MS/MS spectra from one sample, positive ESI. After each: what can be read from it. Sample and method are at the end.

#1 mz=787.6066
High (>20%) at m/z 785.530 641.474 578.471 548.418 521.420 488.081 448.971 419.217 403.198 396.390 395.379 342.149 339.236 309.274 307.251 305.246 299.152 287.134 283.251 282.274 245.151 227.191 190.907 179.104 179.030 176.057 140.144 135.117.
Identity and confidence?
Small ions: 140.144 C9H18N+, 135.117 C10H15+. Retention time: 9.6 min.

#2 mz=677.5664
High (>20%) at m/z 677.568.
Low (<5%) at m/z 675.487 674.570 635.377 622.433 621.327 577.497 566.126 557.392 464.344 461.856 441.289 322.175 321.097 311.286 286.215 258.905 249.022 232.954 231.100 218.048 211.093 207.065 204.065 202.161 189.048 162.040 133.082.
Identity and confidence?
Tentative composition C42H77O6+. A better scan would help confirm this. Retention time: 10.1 min.

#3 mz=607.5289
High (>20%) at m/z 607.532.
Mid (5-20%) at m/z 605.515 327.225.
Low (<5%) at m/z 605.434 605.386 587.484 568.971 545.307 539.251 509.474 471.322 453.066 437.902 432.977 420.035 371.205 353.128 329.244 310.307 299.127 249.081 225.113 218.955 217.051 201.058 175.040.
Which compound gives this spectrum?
Tentative composition C38H71O5+. Retention time: 11.9 min.

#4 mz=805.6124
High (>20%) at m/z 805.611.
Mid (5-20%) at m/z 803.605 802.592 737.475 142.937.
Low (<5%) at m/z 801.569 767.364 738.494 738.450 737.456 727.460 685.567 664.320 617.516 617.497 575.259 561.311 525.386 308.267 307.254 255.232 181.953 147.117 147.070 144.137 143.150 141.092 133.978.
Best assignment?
Small ions: 147.117 C11H15+, 141.092 C8H13O2+. Retention time: 10.2 min.

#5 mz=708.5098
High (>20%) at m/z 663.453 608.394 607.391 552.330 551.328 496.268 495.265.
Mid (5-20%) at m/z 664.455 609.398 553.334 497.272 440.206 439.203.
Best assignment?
Ranked ion formulas (unconfirmed): C37H76NO7P2+ 0.21. Losses from the precursor: C2H7N to 663.453. Retention time: 10.2 min.

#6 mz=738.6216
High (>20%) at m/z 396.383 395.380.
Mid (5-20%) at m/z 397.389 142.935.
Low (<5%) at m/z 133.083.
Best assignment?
Tentative composition C42H85NNaO7+. This ion alone may not settle the call. Some main peaks are unassigned, so the spectrum may be mixed. Retention time: 9.6 min.

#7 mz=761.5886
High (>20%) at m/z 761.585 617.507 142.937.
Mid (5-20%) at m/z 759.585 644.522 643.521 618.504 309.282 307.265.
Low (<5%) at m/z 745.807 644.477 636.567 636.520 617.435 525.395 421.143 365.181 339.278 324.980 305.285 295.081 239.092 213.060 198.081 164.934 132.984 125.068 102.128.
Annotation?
Small ions: 102.128 C6H16N+. Retention time: 10.3 min.

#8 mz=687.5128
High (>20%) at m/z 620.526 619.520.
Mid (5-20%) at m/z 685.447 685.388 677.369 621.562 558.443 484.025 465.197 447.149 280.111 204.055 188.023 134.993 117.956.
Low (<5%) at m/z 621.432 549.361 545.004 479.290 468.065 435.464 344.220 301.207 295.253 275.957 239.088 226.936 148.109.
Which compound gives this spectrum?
Reads as inorganic or metal-containing ion. A better scan would help confirm this. Retention time: 12.0 min.

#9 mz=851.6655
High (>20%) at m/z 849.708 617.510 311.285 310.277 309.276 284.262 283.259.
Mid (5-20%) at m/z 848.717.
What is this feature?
Tentative composition C48H92NaO10+. This ion alone may not settle the call. Retention time: 11.2 min.

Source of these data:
Species: Actinomycetes
Study: T ISH SEVEN STRAIN MODELLING
